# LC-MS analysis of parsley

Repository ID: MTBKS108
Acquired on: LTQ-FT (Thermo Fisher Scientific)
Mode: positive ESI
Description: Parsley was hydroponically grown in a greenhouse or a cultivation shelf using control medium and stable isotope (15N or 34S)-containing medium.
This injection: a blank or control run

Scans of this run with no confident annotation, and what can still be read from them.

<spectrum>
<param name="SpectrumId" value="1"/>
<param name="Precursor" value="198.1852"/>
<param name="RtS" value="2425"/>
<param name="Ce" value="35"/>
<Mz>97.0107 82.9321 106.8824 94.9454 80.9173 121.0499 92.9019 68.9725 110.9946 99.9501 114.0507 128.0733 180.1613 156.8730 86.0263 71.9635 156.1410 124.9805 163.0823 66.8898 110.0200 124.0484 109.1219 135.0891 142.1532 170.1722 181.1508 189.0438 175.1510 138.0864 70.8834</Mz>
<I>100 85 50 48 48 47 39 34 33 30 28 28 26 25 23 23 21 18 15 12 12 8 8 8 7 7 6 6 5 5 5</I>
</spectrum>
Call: Best ion formula, uncertain: C12H24NO+. Much of the strong signal is not assigned to this ion.

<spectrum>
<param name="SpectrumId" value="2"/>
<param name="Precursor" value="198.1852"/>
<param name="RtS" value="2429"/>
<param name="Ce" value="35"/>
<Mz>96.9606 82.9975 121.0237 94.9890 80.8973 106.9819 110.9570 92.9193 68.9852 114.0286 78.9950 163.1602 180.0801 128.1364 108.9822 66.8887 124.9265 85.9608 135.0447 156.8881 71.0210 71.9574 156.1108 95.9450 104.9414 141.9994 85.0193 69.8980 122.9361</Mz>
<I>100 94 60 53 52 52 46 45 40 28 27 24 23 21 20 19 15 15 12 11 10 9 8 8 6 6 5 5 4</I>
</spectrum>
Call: Best ion formula, uncertain: C12H24NO+. Much of the strong signal is not assigned to this ion.

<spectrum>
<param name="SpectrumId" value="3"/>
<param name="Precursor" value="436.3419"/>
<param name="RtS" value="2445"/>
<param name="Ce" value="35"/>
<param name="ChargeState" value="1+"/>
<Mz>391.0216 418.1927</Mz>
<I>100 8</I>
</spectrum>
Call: Best ion formula, uncertain: C26H46NO4+. Much of the strong signal is not assigned to this ion.

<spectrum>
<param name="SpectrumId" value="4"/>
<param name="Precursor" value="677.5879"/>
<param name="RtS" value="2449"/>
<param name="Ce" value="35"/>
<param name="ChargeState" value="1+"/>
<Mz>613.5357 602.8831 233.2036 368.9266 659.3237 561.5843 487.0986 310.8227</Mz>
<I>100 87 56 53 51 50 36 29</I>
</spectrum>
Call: Likely inorganic or metal-containing ion. The spectrum may be mixed.

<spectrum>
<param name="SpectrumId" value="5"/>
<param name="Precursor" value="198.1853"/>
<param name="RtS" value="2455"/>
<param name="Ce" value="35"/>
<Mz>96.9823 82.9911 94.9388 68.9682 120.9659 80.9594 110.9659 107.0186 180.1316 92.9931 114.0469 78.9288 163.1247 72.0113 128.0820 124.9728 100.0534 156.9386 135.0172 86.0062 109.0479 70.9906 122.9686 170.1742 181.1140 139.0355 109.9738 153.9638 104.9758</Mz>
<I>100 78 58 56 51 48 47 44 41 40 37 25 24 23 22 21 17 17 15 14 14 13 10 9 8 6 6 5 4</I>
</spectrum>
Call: Best ion formula, uncertain: C12H24NO+. Much of the strong signal is not assigned to this ion.

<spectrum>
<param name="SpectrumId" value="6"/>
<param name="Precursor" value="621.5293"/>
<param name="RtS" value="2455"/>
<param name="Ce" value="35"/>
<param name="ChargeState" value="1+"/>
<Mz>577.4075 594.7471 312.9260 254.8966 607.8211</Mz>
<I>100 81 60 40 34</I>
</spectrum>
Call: Likely inorganic or metal-containing ion.

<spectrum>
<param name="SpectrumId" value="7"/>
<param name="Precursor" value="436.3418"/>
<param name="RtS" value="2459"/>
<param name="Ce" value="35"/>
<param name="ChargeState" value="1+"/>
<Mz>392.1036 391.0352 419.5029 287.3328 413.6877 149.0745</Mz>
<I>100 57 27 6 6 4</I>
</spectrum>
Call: Best ion formula, uncertain: C26H46NO4+. Much of the strong signal is not assigned to this ion.

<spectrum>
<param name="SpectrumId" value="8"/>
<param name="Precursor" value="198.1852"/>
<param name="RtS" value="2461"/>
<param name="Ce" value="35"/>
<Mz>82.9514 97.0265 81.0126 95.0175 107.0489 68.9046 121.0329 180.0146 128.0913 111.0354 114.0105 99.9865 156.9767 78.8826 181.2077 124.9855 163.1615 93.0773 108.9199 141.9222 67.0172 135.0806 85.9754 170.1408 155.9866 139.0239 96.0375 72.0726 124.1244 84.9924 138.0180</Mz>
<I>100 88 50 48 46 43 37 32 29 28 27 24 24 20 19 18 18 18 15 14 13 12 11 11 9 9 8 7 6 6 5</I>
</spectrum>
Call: Best ion formula, uncertain: C12H24NO+. Much of the strong signal is not assigned to this ion.

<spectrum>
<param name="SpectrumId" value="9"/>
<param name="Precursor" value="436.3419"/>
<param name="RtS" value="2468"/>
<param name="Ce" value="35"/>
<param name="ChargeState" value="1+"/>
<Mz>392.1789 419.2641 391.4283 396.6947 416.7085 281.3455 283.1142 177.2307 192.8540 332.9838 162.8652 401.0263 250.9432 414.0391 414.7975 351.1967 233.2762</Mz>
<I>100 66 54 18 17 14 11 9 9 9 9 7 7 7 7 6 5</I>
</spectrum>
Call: Best ion formula, uncertain: C26H46NO4+. Much of the strong signal is not assigned to this ion.

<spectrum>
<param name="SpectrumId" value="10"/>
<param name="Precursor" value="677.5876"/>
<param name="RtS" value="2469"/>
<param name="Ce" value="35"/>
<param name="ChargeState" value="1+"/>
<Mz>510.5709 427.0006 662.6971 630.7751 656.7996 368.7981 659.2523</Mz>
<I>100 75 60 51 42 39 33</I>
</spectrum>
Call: Likely inorganic or metal-containing ion. The spectrum may be mixed.

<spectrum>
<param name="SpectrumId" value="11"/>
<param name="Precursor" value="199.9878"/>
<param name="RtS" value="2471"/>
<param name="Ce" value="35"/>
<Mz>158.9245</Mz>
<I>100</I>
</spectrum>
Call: Likely inorganic or metal-containing ion.

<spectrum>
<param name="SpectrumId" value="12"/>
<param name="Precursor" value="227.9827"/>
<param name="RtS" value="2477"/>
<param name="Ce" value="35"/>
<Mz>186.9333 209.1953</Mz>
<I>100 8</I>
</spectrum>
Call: Likely inorganic or metal-containing ion. This scan alone may not settle the call.

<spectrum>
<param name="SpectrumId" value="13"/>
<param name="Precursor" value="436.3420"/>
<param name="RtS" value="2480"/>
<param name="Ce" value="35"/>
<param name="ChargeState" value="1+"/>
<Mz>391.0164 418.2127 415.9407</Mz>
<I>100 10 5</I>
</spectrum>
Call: Best ion formula, uncertain: C26H46NO4+. Much of the strong signal is not assigned to this ion.

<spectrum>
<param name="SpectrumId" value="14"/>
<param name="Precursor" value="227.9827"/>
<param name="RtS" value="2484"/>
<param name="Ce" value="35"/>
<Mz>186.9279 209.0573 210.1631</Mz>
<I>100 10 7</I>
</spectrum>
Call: Likely inorganic or metal-containing ion. This scan alone may not settle the call.

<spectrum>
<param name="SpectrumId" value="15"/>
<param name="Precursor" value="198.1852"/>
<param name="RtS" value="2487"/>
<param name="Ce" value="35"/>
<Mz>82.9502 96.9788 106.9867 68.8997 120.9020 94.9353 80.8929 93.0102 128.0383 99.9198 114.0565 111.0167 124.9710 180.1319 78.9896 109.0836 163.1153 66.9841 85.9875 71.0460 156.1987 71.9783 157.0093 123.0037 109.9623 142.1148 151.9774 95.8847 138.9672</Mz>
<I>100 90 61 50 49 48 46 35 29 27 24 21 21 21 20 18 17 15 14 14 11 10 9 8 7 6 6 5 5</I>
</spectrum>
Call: Best ion formula, uncertain: C12H24NO+. Much of the strong signal is not assigned to this ion.
